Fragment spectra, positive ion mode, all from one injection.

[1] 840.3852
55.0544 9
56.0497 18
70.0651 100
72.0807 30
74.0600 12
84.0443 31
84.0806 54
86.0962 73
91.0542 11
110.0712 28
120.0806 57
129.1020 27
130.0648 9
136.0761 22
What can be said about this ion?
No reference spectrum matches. Formula: undetermined. By mass alone: 136.0761 C8H10NO+, 130.0648 C9H8N+, 129.1020 C6H13N2O+, 120.0806 C8H10N+, 110.0712 C5H8N3+, 91.0542 C7H7+, 86.0962 C5H12N+, 84.0806 C5H10N+, 84.0443 C4H6NO+, 74.0600 C3H8NO+, 72.0807 C4H10N+, 70.0651 C4H8N+, 56.0497 C3H6N+, 55.0544 C4H7+. It comes off at 5.3 min.

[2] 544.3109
95.0854 5 C7H11+
111.0438 4 C6H7O2+
123.0439 100 C7H7O2+
147.0436 9 C9H7O2+
149.0595 4 C9H9O2+
163.0754 5 C10H11O2+
333.2415 45 C21H33O3+
351.2522 35 C21H35O4+
357.2421 5
409.2369 5 C26H33O4+
Which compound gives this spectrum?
Ion C27H46NO10+, likely [M+NH4]+ of C27H42O10; structure open. (p = 0.85). It comes off at 6.4 min.
Ranked candidates for C27H42O10 [M+NH4]+: O=C(O)CCCCCCCCCCCCCCc1cc(O)cc(OC2OC(C(=O)O)C(O)C(O)C2O)c1 (in silico): 15%; not listed: 85%

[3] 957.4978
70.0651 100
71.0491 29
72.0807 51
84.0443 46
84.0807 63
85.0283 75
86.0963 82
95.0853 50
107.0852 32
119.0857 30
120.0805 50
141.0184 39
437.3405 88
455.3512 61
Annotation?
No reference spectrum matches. Formula: undetermined. By mass alone: 141.0184 C6H5O4+, 120.0805 C8H10N+, 119.0857 C9H11+, 107.0852 C8H11+, 95.0853 C7H11+, 86.0963 C5H12N+, 85.0283 C4H5O2+, 84.0807 C5H10N+, 84.0443 C4H6NO+, 72.0807 C4H10N+, 71.0491 C4H7O+, 70.0651 C4H8N+. It comes off at 5.3 min.

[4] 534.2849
105.0697 14 C8H9+
126.0218 85 C2H8NO3S+
159.1166 18 C12H15+
208.0636 14 C7H14NO4S+
209.1323 21
227.1430 15
319.2421 18
337.2520 30
338.2547 15
462.2663 81 C26H40NO4S+ loss of CH5NaO2
463.2693 59
480.2772 35 C26H42NO5S+ loss of CH3NaO
481.2805 28
534.2849 100 C27H45NNaO6S+ precursor
Best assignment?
Ion C27H45NNaO6S+, likely [M+Na]+ of C27H45NO6S; structure open. Another ion of the same compound would help confirm this. (p = 0.90). It comes off at 5.7 min.

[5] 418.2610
57.0701 40 C4H9+
67.0542 34 C5H7+
76.0216 15 C2H6NS+
81.0697 35 C6H9+
95.0855 31 C7H11+
105.0004 12 C3H5O2S+
109.1010 19 C8H13+
122.0269 100 C3H8NO2S+
127.1116 15 C8H15O+
151.0578 14 C9H11S+
169.1223 60 C10H17O2+
279.2317 84 C18H31O2+
297.2415 25 C18H33O3+
311.2019 11
Annotation?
Ion C21H40NO5S+, likely [M+H]+ of C21H39NO5S; structure open. (p = 0.86). It comes off at 5.9 min.

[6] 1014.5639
56.0496 16 C3H6N+
70.0651 100 C4H8N+
72.0807 34 C4H10N+
74.0600 9 C3H8NO+
84.0443 28 C4H6NO+
84.0806 51 C5H10N+
86.0962 66 C5H12N+
91.0697 14
102.0547 11 C4H8NO2+
110.0712 22 C5H8N3+
120.0805 32 C8H10N+
129.1021 25 C6H13N2O+
136.0759 17 C8H10NO+
159.0915 9 C10H11N2+
Identity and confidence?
Best ion formula, uncertain: C53H76N9O11+. (p = 0.51). It comes off at 5.4 min.

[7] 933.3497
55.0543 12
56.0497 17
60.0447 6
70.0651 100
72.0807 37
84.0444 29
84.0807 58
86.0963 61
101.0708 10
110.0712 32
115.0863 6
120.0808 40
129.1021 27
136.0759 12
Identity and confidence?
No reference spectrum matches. Formula: undetermined. By mass alone: 136.0759 C8H10NO+, 129.1021 C6H13N2O+, 120.0808 C8H10N+, 115.0863 C5H11N2O+, 110.0712 C5H8N3+, 101.0708 C4H9N2O+, 86.0963 C5H12N+, 84.0807 C5H10N+, 84.0444 C4H6NO+, 72.0807 C4H10N+, 70.0651 C4H8N+, 60.0447 C2H6NO+, 56.0497 C3H6N+, 55.0543 C4H7+. It comes off at 5.3 min.

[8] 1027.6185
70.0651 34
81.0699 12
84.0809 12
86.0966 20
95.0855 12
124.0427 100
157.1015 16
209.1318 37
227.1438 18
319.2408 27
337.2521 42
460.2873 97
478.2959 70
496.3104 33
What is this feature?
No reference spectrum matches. Formula: undetermined. By mass alone: 157.1015 C12H13+, 95.0855 C7H11+, 86.0966 C5H12N+, 84.0809 C5H10N+, 81.0699 C6H9+, 70.0651 C4H8N+. It comes off at 5.8 min.

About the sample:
Sample origin: Mus musculus
MS platform: Q Exactive
Sample: material: ileum; extract: 70% methanol
Project: BAAT knockout mouse metabolome
Repository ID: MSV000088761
